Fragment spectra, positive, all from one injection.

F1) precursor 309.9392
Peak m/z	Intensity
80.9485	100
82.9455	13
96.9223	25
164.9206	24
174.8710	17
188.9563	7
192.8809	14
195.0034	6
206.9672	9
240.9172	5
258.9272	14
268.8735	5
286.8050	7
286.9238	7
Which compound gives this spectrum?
Likely inorganic or metal-containing ion. Confidence 0.80. tR 36 s.

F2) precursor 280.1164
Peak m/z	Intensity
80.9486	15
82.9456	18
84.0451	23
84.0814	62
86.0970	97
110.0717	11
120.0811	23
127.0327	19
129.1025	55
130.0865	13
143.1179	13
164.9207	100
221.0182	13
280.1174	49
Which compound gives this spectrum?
Ion formula probably C12H19NNaO5+. Another ion of the same compound would help confirm this. tR 40 s.

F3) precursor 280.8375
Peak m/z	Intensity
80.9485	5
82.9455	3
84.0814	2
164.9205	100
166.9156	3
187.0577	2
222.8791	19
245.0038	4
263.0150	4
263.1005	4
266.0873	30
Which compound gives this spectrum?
Likely inorganic or metal-containing ion. Confidence 0.80. tR 50 s.

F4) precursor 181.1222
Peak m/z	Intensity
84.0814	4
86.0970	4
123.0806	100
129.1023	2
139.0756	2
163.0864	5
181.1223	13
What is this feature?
Ion C11H17O2+, likely [M+H]+ of C11H16O2; structure open. A better scan would help confirm this. Confidence 0.86. tR 56 s.
Chance of each structure for C11H16O2 [M+H]+: 4-methyl-4-(5-methylfuran-2-yl)pentan-2-one, CC(=O)CC(C)(C)c1ccc(C)o1: 7%; 1-(3,5-dimethylphenoxy)propan-2-ol, Cc1cc(C)cc(OCC(C)O)c1: 3%; something else: 90%

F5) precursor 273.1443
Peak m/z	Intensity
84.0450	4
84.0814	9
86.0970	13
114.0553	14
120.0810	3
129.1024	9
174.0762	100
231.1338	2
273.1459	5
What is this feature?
Ion C12H21N2O5+, likely [M+H]+ of C12H20N2O5; structure open. Class: Carboxylic acids and derivatives. Confidence 0.77. tR 84 s.
Peak formulas, by exact mass: 273.1459 C12H21N2O5+ (precursor); 174.0762 C7H12NO4+ (loss of C5H9NO); 129.1024 C6H13N2O+ (loss of C6H8O4); 114.0553 C5H8NO2+ (loss of C7H13NO3); 86.0970 C5H12N+ (loss of C7H9NO5); 84.0814 C5H10N+ (loss of C7H11NO5)

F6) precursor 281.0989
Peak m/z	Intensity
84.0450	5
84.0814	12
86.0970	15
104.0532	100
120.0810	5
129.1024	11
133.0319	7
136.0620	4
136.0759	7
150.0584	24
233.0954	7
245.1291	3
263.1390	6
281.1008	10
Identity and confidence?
[M+H]+ of C10H20N2O3S2; probably H-met-met-oh, CSCCC(N)C(=O)NC(CCSC)C(=O)O or a near isomer. Class: Carboxylic acids and derivatives. Confidence 0.75. tR 133 s.
Chance of each structure for C10H20N2O3S2 [M+H]+: H-met-met-oh, CSCCC(N)C(=O)NC(CCSC)C(=O)O: 75%; something else: 25%
Peak formulas, by exact mass: 281.1008 C10H21N2O3S2+ (precursor); 233.0954 C9H17N2O3S+ (loss of CH4S); 150.0584 C5H12NO2S+ (loss of C5H9NOS); 136.0759 C8H10NO+ (loss of C2H11NO2S2); 133.0319 C5H9O2S+ (loss of C5H12N2OS); 129.1024 C6H13N2O+ (loss of C4H8O2S2); 120.0810 C8H10N+ (loss of C2H11NO3S2); 104.0532 C4H10NS+ (loss of C6H11NO3S); 86.0970 C5H12N+ (loss of C5H9NO3S2); 84.0814 C5H10N+ (loss of C5H11NO3S2); 84.0450 C4H6NO+ (loss of C6H15NO2S2)

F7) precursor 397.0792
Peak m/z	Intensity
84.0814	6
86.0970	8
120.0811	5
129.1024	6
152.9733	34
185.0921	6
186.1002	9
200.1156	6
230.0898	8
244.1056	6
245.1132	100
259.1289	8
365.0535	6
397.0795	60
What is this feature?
Small ions: 129.1024 C6H13N2O+, 86.0970 C5H12N+, 84.0814 C5H10N+. tR 150 s.

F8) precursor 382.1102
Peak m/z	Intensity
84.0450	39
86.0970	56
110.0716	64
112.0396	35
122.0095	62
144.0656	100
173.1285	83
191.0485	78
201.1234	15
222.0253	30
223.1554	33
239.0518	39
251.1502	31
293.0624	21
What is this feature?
Ion formula probably C13H24N3O6S2+. Confidence 0.59. tR 190 s.
Peak formulas, by exact mass: 293.0624 C10H17N2O4S2+ (loss of C3H7NO2); 239.0518 C7H15N2O3S2+ (loss of C6H9NO3); 222.0253 C7H12NO3S2+ (loss of C6H12N2O3); 201.1234 C9H17N2O3+ (loss of C4H7NO3S2); 191.0485 C6H11N2O3S+ (loss of C7H13NO3S); 173.1285 C8H17N2O2+; 144.0656 C6H10NO3+; 112.0396 C5H6NO2+; 110.0716 C5H8N3+; 86.0970 C5H12N+; 84.0450 C4H6NO+

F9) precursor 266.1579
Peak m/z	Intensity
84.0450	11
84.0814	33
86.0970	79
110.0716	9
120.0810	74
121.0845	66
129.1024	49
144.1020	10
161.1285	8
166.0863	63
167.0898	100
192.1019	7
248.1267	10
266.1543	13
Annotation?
Ion formula probably C14H21N2O3+. What was isolated is the M+1 isotope of that ion. Confidence 0.67. tR 193 s.

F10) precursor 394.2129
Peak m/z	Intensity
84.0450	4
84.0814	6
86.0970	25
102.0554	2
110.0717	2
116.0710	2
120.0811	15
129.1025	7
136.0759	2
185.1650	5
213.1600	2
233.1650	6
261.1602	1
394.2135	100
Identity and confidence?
Candidate ion formulas, none certain: C23H28N3O3+ (100% of fragment height). If right, neutral C23H27N3O3, [M+H]+. If C23H28N3O3+: fragments: 261.1602 C15H21N2O2+, 233.1650 C14H21N2O+, 213.1600 C11H21N2O2+, 185.1650 C10H21N2O+, 136.0759 C8H10NO+, 129.1025 C6H13N2O+, 120.0811 C8H10N+, 116.0710 C5H10NO2+, 110.0717 C5H8N3+, 102.0554 C4H8NO2+, 86.0970 C5H12N+, 84.0814 C5H10N+, 84.0450 C4H6NO+. tR 203 s.

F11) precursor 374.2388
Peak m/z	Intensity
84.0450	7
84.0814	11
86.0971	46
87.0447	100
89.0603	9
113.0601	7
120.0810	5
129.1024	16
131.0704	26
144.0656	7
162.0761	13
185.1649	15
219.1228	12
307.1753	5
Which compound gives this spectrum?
Small ions: 144.0656 C6H10NO3+, 131.0704 C6H11O3+, 129.1024 C6H13N2O+, 120.0810 C8H10N+, 113.0601 C6H9O2+, 89.0603 C4H9O2+, 87.0447 C4H7O2+, 86.0971 C5H12N+, 84.0814 C5H10N+, 84.0450 C4H6NO+. Possible markers: 86.0971 (leucine or isoleucine immonium). tR 205 s.

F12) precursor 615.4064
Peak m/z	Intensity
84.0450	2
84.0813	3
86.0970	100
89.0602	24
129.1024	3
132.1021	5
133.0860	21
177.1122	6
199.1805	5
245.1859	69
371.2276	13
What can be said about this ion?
Small ions: 132.1021 C6H14NO2+, 89.0602 C4H9O2+, 86.0970 C5H12N+. Possible markers: 89.0602 (polyethylene glycol unit), 86.0970 (leucine or isoleucine immonium). tR 213 s.

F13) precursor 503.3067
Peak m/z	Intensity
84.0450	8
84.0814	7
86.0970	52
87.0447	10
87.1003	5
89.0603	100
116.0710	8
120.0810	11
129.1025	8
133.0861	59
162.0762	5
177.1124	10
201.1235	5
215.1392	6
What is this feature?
Small ions: 129.1025 C6H13N2O+, 120.0810 C8H10N+, 116.0710 C5H10NO2+, 89.0603 C4H9O2+, 87.0447 C4H7O2+, 86.0970 C5H12N+, 84.0814 C5H10N+, 84.0450 C4H6NO+. Possible markers: 89.0603 (polyethylene glycol unit), 86.0970 (leucine or isoleucine immonium). tR 255 s.

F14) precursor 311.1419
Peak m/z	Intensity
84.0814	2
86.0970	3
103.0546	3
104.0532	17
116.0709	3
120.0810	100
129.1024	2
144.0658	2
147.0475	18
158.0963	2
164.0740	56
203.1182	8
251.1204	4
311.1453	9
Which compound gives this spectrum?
[M+H]+ of C15H22N2O3S; probably COC(=O)C(CCSC)NC(=O)C(N)Cc1ccccc1 or a near isomer. Class: Carboxylic acids and derivatives. Confidence 0.74. tR 283 s.
Chance of each structure for C15H22N2O3S [M+H]+: COC(=O)C(CCSC)NC(=O)C(N)Cc1ccccc1: 74%; something else: 26%
Peak formulas, by exact mass: 311.1453 C15H23N2O3S+ (precursor); 203.1182 C12H15N2O+ (loss of C3H8O2S); 164.0740 C6H14NO2S+ (loss of C9H9NO); 147.0475 C6H11O2S+ (loss of C9H12N2O); 120.0810 C8H10N+ (loss of C7H13NO3S); 104.0532 C4H10NS+

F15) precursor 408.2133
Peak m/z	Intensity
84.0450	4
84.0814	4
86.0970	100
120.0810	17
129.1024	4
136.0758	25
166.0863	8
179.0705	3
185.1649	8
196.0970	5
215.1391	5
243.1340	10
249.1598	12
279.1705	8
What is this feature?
Ion C20H30N3O6+, likely [M+H]+ of C20H29N3O6; structure open. Class: Polypeptides. Confidence 0.97. tR 287 s.
Chance of each structure for C20H29N3O6 [M+H]+: Glu-Leu-Phe, CC(C)CC(NC(=O)C(N)CCC(=O)O)C(=O)NC(Cc1ccccc1)C(=O)O: 8%; Glu-Ile-Phe, CCC(C)C(NC(=O)C(N)CCC(=O)O)C(=O)NC(Cc1ccccc1)C(=O)O: 3%; something else: 89%
Peak formulas, by exact mass: 279.1705 C15H23N2O3+ (loss of C5H7NO3); 249.1598 C14H21N2O2+ (loss of C6H9NO4); 243.1340 C11H19N2O4+ (loss of C9H11NO2); 215.1391 C10H19N2O3+ (loss of C10H11NO3); 196.0970 C10H14NO3+; 185.1649 C10H21N2O+; 166.0863 C9H12NO2+; 136.0758 C8H10NO+; 120.0810 C8H10N+; 86.0970 C5H12N+; 84.0450 C4H6NO+

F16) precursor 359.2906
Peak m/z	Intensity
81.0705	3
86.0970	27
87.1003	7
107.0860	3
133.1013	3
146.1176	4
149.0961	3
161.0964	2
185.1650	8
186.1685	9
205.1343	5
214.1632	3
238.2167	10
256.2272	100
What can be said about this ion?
Small ions: 86.0970 C5H12N+. Possible markers: 86.0970 (leucine or isoleucine immonium). Candidate ion formulas, none certain: C19H39N2O4+ (78% of fragment height). tR 340 s.

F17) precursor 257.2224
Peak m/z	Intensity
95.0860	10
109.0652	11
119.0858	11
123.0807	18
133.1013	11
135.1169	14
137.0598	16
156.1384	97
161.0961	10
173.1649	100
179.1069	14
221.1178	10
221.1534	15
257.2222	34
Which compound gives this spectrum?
Ion C14H29N2O2+, likely [M+H]+ of C14H28N2O2; structure open. A better scan would help confirm this. Confidence 0.92. tR 346 s.
Peak formulas, by exact mass: 257.2222 C14H29N2O2+ (precursor); 173.1649 C9H21N2O+ (loss of C5H8O); 156.1384 C9H18NO+ (loss of C5H11NO); 137.0598 C8H9O2+ (loss of C6H20N2); 135.1169 C10H15+ (loss of C4H14N2O2); 119.0858 C9H11+ (loss of C5H18N2O2); 109.0652 C7H9O+ (loss of C7H20N2O); 95.0860 C7H11+ (loss of C7H18N2O2)

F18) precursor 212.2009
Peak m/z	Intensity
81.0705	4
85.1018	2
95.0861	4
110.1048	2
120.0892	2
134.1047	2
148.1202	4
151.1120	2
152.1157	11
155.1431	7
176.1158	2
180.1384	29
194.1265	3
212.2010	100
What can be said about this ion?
Ion formula probably C13H26NO+. tR 425 s.

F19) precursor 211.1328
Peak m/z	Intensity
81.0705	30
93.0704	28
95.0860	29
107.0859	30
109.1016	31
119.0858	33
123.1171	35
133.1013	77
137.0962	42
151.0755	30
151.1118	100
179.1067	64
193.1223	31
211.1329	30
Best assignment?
Losses from the precursor: H2O to 193.1223, CH4O to 179.1067, C2H4O2 to 151.1118. Small ions: 151.1118 C10H15O+, 137.0962 C9H13O+, 123.1171 C9H15+, 119.0858 C9H11+, 109.1016 C8H13+, 107.0859 C8H11+, 95.0860 C7H11+, 93.0704 C7H9+, 81.0705 C6H9+. tR 468 s.

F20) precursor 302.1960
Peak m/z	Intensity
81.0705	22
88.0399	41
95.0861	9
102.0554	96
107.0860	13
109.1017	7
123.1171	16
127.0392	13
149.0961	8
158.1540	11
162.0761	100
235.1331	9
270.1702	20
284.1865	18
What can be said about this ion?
Tentatively Glu-C10:0, CCCCCCCCCC(=O)NC(CCC(=O)O)C(=O)O or a related isomer (C15H27NO5, [M+H]+). Confidence 0.51. tR 492 s.
Peak formulas, by exact mass: 284.1865 C15H26NO4+ (loss of H2O); 270.1702 C14H24NO4+ (loss of CH4O); 235.1331 C14H19O3+ (loss of CH9NO2); 162.0761 C6H12NO4+ (loss of C9H16O); 158.1540 C9H20NO+ (loss of C6H8O4); 149.0961 C10H13O+ (loss of C5H15NO4); 127.0392 C6H7O3+ (loss of C9H21NO2); 123.1171 C9H15+ (loss of C6H13NO5); 109.1017 C8H13+ (loss of C7H15NO5); 107.0860 C8H11+ (loss of C7H17NO5); 102.0554 C4H8NO2+; 95.0861 C7H11+; 88.0399 C3H6NO2+; 81.0705 C6H9+

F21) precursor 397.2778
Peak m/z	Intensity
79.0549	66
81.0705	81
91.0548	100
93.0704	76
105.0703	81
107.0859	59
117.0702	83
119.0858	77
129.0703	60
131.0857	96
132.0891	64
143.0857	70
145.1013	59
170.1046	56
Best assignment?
Ion C22H38NO5+, likely [M+NH4]+ of C22H34O5; structure open. What was isolated is the M+1 isotope of that ion. Confidence 0.84. tR 503 s.

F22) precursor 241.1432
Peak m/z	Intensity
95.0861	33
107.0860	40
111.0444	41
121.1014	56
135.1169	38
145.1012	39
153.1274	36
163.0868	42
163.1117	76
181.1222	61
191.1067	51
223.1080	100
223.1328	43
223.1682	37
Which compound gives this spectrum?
Ion formula C13H21O4+; adduct and structure open. Confidence 0.99. tR 542 s.
Peak formulas, by exact mass: 223.1328 C13H19O3+ (loss of H2O); 191.1067 C12H15O2+ (loss of CH6O2); 181.1222 C11H17O2+ (loss of C2H4O2); 163.1117 C11H15O+ (loss of C2H6O3); 153.1274 C10H17O+ (loss of C3H4O3); 135.1169 C10H15+ (loss of C3H6O4); 111.0444 C6H7O2+ (loss of C7H14O2); 107.0860 C8H11+ (loss of C5H10O4); 95.0861 C7H11+ (loss of C6H10O4)

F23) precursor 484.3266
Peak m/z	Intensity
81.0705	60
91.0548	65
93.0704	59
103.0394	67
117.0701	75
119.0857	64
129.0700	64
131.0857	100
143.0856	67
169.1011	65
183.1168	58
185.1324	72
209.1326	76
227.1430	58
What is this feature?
Ion C26H46NO7+, likely [M+NH4]+ of C26H42O7; structure open. Confidence 0.77. tR 552 s.
Peak formulas, by exact mass: 227.1430 C16H19O+; 209.1326 C16H17+; 185.1324 C14H17+; 183.1168 C14H15+; 169.1011 C13H13+; 143.0856 C11H11+; 129.0700 C10H9+; 119.0857 C9H11+; 117.0701 C9H9+; 103.0394 C4H7O3+; 93.0704 C7H9+; 91.0548 C7H7+; 81.0705 C6H9+

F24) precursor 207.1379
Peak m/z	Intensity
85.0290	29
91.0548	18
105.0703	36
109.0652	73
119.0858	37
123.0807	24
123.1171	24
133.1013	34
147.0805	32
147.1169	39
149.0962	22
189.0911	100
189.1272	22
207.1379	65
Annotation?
Ion formula C13H19O2+; adduct and structure open. Confidence 0.99. tR 557 s.
Peak formulas, by exact mass: 207.1379 C13H19O2+ (precursor); 189.1272 C13H17O+ (loss of H2O); 149.0962 C10H13O+ (loss of C3H6O); 147.1169 C11H15+ (loss of C2H4O2); 147.0805 C10H11O+ (loss of C3H8O); 123.1171 C9H15+ (loss of C4H4O2); 119.0858 C9H11+ (loss of C4H8O2); 109.0652 C7H9O+ (loss of C6H10O); 105.0703 C8H9+ (loss of C5H10O2); 91.0548 C7H7+ (loss of C6H12O2); 85.0290 C4H5O2+ (loss of C9H14)

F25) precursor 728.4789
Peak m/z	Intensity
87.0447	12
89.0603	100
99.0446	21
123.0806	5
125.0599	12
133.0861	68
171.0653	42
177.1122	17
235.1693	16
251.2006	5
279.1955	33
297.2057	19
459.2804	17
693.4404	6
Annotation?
Ion formula probably C35H70NO14+. Confidence 0.65. tR 575 s.
Peak formulas, by exact mass: 693.4404 C35H65O13+ (loss of H2O + NH3); 459.2804 C20H43O11+; 297.2057 C17H29O4+; 279.1955 C17H27O3+; 251.2006 C16H27O2+; 235.1693 C15H23O2+; 177.1122 C8H17O4+; 171.0653 C8H11O4+; 125.0599 C7H9O2+; 99.0446 C5H7O2+; 89.0603 C4H9O2+; 87.0447 C4H7O2+

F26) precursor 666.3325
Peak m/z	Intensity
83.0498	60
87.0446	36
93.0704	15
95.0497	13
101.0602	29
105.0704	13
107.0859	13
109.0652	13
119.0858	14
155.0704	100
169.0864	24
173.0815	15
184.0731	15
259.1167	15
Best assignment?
Ion C30H52NO15+, likely [M+NH4]+ of C30H48O15; structure open. A better scan would help confirm this. Confidence 0.87. tR 591 s.
Peak formulas, by exact mass: 184.0731 C9H12O4+•; 173.0815 C8H13O4+; 169.0864 C9H13O3+; 155.0704 C8H11O3+; 119.0858 C9H11+; 109.0652 C7H9O+; 107.0859 C8H11+; 105.0704 C8H9+; 101.0602 C5H9O2+; 95.0497 C6H7O+; 93.0704 C7H9+; 87.0446 C4H7O2+; 83.0498 C5H7O+

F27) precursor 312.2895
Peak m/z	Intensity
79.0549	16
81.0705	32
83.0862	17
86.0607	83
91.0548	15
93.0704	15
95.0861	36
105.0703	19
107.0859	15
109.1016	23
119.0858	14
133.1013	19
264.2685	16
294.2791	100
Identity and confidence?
A weak lead: SPB 19:2;O2, C19H37NO2, [M+H]+. Confidence 0.85. tR 594 s.
Peak formulas, by exact mass: 294.2791 C19H36NO+ (loss of H2O); 264.2685 C18H34N+ (loss of CH4O2); 119.0858 C9H11+ (loss of C10H27NO2); 109.1016 C8H13+; 107.0859 C8H11+; 105.0703 C8H9+; 95.0861 C7H11+; 93.0704 C7H9+; 91.0548 C7H7+; 86.0607 C4H8NO+; 83.0862 C6H11+; 81.0705 C6H9+; 79.0549 C6H7+

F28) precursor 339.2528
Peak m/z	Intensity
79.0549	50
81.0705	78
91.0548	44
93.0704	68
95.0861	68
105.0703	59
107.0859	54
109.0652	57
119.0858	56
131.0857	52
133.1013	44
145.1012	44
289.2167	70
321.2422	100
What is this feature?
Tentatively aphidicolin, CC1(CO)C(O)CCC2(C)C1CCC1CC3CC12CCC3(O)CO (C20H34O4, [M+H]+). Confidence 0.60. tR 599 s.
Chance of each structure for C20H34O4 [M+H]+: aphidicolin, CC1(CO)C(O)CCC2(C)C1CCC1CC3CC12CCC3(O)CO: 60%; something else: 40%
Peak formulas, by exact mass: 321.2422 C20H33O3+ (loss of H2O); 289.2167 C19H29O2+ (loss of CH6O2); 119.0858 C9H11+; 109.0652 C7H9O+; 107.0859 C8H11+; 105.0703 C8H9+; 95.0861 C7H11+; 93.0704 C7H9+; 91.0548 C7H7+; 81.0705 C6H9+; 79.0549 C6H7+

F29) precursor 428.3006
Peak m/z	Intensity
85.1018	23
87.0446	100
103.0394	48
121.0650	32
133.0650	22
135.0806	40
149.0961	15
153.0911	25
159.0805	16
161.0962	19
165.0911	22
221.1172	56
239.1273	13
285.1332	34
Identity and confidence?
Tentatively 2-[2-[2-[2-(4-nonylphenoxy)ethoxy]ethoxy]ethoxy]acetic acid, CCCCCCCCCc1ccc(OCCOCCOCCOCC(=O)O)cc1 or a related isomer (C23H38O6, [M+NH4]+). Confidence 0.51. tR 635 s.
Chance of each structure for C23H38O6 [M+NH4]+: 2-[2-[2-[2-(4-nonylphenoxy)ethoxy]ethoxy]ethoxy]acetic acid, CCCCCCCCCc1ccc(OCCOCCOCCOCC(=O)O)cc1: 13%; CCC(C)CCC(CC)c1ccc(OCCOCCOCCOCC(=O)O)cc1: 4%; something else: 83%
Peak formulas, by exact mass: 285.1332 C14H21O6+ (loss of C9H21N); 239.1273 C13H19O4+ (loss of C10H23NO2); 221.1172 C13H17O3+; 165.0911 C10H13O2+; 161.0962 C11H13O+; 159.0805 C11H11O+; 153.0911 C9H13O2+; 149.0961 C10H13O+; 133.0650 C9H9O+; 121.0650 C8H9O+; 103.0394 C4H7O3+; 87.0446 C4H7O2+; 85.1018 C6H13+

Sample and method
Source given for the study: environmental samples
Instrument: Q Exactive
Method: positive mode
Extract: PPL solid-phase extraction
Material: seawater dissolved organic matter
Dataset: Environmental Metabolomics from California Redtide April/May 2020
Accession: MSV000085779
